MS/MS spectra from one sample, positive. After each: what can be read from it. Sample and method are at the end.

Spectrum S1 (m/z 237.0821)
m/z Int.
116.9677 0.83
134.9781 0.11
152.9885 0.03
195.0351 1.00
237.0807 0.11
Probably not a sample metabolite as such: calcium adduct ion, CaC8H21O3S+. Confidence 0.93. tR 18.9 min.

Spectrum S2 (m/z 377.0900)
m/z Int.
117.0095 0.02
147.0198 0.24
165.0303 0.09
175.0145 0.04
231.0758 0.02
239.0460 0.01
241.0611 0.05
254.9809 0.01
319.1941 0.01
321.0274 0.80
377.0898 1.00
Probably not a sample metabolite as such: calcium adduct ion, CaC17H21O7+. Confidence 0.78. tR 19.0 min.

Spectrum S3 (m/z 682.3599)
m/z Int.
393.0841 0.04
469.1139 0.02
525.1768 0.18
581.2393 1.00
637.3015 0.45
Neutral losses: C2H7N to 637.3015. Ranked ion formulas (unconfirmed): C31H56NO15+ 0.47. tR 19.1 min.

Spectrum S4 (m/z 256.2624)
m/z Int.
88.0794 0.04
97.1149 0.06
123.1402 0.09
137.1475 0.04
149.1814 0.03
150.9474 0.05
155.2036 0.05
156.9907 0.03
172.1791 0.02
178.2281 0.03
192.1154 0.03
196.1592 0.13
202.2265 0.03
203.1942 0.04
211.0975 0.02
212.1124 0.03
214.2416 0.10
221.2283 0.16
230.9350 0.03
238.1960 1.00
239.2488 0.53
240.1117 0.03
Tentative composition C16H34NO+. Some main peaks are unassigned, so the spectrum may be mixed. tR 19.2 min.

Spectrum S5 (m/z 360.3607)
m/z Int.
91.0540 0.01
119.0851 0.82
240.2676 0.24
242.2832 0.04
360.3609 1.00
Tentatively (4-ethylphenyl)methyl-dimethyl-tetradecylazanium, CCCCCCCCCCCCCC[N+](C)(C)Cc1ccc(CC)cc1 or a related isomer (C25H46N, [M]+). Likely class: Benzene and substituted derivatives. Confidence 0.52. tR 19.3 min.
Peak formulas, by exact mass: 119.0851 C9H11+ | 240.2676 C16H34N+ | 242.2832 C16H36N+ | 360.3609 C25H46N+ (precursor)
Candidates for C25H46N [M]+, with the chance of each: (4-ethylphenyl)methyl-dimethyl-tetradecylazanium, CCCCCCCCCCCCCC[N+](C)(C)Cc1ccc(CC)cc1 (0.37) | something else (0.63)

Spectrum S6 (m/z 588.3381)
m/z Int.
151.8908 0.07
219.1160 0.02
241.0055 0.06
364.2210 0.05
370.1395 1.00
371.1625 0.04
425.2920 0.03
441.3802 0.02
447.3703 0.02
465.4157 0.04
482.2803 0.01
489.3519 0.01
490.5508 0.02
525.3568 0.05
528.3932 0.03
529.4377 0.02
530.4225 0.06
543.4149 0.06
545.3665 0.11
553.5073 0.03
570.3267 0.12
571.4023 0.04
[M+Na]+ of C33H47N3O5, probably CC(C)(C)c1cc(Cn2c(=O)[nH]c(=O)n(Cc3cc(C(C)(C)C)c(O)c(C(C)(C)C)c3)c2=O)cc(C(C)(C)C)c1O. Likely class: Benzene and substituted derivatives. A better scan would help confirm this. Confidence 0.71. tR 19.4 min.
Peak formulas, by exact mass: 570.3267 C33H45N3NaO4+
Candidates for C33H47N3O5 [M+Na]+, with the chance of each: CC(C)(C)c1cc(Cn2c(=O)[nH]c(=O)n(Cc3cc(C(C)(C)C)c(O)c(C(C)(C)C)c3)c2=O)cc(C(C)(C)C)c1O (0.71) | something else (0.29)

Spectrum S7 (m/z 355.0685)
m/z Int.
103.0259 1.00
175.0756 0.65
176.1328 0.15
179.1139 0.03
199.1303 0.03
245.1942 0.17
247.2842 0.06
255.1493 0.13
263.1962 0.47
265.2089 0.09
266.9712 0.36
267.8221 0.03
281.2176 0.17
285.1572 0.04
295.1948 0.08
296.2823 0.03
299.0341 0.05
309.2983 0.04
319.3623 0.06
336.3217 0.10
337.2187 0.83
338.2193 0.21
Reads as siloxane background ion. A better scan would help confirm this. Confidence 0.93. tR 19.5 min.

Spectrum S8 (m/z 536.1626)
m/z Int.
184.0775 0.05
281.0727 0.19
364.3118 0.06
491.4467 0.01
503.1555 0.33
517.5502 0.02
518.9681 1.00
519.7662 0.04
Reads as siloxane background ion. A better scan would help confirm this. Confidence 0.93. tR 19.5 min.

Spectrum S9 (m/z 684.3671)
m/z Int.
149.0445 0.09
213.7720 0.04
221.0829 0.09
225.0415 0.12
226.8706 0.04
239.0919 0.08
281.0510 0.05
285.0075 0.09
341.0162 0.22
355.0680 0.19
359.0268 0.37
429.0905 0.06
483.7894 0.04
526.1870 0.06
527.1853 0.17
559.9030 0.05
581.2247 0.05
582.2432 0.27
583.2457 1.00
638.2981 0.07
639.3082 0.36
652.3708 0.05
Reads as siloxane background ion. Confidence 0.95. tR 19.6 min.

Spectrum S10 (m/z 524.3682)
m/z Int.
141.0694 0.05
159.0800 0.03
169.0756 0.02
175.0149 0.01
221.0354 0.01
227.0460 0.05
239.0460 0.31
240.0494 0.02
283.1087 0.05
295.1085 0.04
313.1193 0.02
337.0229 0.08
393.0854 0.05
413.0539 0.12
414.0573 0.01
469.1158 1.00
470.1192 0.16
Ion formula C26H55NO7P+; adduct and structure open. Some main peaks are unassigned, so the spectrum may be mixed. tR 19.9 min.

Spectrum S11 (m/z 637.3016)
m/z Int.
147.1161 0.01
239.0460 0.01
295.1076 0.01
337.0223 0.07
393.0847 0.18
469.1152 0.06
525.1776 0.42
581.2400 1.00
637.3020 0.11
Neutral losses: C4H8 to 581.2400. Ranked ion formulas (unconfirmed): C27H50NaO15+ 0.52. The first would be C27H50O15 as [M+Na]+. Under C27H50NaO15+: peaks explained: 581.2400 C23H42NaO15+, 525.1776 C19H34NaO15+, 469.1152 C15H26NaO15+, 393.0847 C11H21O15+, 337.0223 C7H13O15+. tR 20.0 min.

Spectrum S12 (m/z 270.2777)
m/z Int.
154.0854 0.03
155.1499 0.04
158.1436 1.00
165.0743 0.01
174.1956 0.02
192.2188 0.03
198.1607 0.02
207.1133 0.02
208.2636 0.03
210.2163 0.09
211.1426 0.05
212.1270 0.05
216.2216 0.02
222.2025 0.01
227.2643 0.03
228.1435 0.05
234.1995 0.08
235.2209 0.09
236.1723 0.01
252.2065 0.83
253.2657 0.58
Tentative composition C17H36NO+. Some main peaks are unassigned, so the spectrum may be mixed. tR 20.0 min.

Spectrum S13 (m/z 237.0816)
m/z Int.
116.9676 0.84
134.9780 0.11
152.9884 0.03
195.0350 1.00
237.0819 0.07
Probably not a sample metabolite as such: calcium adduct ion, CaC8H21O3S+. Confidence 0.93. tR 20.0 min.

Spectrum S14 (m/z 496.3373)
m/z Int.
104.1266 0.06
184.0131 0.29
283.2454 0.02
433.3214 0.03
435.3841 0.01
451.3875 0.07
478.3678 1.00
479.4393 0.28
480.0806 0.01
Ion formula C24H51NO7P+; adduct and structure open. A better scan would help confirm this. Some main peaks are unassigned, so the spectrum may be mixed. tR 20.2 min.

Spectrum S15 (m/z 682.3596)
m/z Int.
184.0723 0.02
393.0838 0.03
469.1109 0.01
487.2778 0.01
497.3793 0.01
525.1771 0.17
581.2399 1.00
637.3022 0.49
Neutral losses: C2H7N to 637.3022. Ranked ion formulas (unconfirmed): C31H56NO15+ 0.72. Under C31H56NO15+: peaks explained: 637.3022 C29H49O15+, 581.2399 C25H41O15+, 525.1771 C21H33O15+. tR 20.3 min.

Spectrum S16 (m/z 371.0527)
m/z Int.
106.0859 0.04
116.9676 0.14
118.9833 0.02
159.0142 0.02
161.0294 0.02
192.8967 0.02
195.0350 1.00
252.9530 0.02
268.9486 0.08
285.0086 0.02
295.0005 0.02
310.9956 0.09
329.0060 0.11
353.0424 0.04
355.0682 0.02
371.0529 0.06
Reads as metal adduct ion. A better scan would help confirm this. Confidence 0.76. tR 20.4 min.

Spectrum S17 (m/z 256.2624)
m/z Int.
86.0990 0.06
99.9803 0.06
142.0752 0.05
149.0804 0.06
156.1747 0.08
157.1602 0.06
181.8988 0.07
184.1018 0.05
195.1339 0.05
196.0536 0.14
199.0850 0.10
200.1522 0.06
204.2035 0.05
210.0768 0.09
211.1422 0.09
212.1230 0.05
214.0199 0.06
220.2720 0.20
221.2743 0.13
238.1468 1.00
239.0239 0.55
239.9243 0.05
Tentative composition C16H34NO+. Some main peaks are unassigned, so the spectrum may be mixed. tR 20.5 min.

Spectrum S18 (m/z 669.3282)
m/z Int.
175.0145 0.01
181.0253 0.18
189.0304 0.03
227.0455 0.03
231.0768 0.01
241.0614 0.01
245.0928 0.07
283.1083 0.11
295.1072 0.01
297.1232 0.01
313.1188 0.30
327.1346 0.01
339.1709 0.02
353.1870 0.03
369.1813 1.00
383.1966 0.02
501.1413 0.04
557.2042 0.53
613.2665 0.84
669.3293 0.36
Neutral losses: C4H8 to 613.2665. Ranked ion formulas (unconfirmed): C41H46N2NaO5+ 0.15. tR 20.5 min.

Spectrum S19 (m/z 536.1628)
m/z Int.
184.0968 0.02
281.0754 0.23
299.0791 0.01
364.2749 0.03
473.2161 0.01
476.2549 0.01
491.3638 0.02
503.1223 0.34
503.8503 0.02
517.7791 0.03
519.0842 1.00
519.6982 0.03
Reads as siloxane background ion. A better scan would help confirm this. Confidence 0.93. tR 20.5 min.

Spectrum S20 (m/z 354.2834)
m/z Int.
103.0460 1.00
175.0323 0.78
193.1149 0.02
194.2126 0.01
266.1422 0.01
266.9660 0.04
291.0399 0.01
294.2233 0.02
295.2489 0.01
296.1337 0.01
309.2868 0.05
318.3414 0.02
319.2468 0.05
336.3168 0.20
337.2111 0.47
Reads as siloxane background ion. A better scan would help confirm this. Confidence 0.89. tR 20.6 min.

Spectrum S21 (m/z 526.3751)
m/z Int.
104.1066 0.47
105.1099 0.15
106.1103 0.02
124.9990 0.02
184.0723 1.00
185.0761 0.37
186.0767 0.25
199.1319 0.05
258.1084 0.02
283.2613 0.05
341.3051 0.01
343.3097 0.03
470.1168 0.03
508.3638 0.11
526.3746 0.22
Ion formula C26H55NO7P+; adduct and structure open. The selected precursor is its M+2 isotope peak. Confidence 0.97. tR 20.9 min.

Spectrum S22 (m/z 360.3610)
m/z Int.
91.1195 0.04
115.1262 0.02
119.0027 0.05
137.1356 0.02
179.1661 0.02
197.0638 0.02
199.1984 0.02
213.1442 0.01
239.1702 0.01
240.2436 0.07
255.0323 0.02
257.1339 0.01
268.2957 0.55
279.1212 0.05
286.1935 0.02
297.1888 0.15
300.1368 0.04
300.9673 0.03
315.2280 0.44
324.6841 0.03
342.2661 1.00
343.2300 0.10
Tentative composition C25H46N+. Some main peaks are unassigned, so the spectrum may be mixed. tR 20.9 min.

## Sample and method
Source: Mus musculus
MS platform: LTQ Orbitrap Velos Pro
Time: 2 days
Method: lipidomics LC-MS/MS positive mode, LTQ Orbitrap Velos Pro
Material: lung
Data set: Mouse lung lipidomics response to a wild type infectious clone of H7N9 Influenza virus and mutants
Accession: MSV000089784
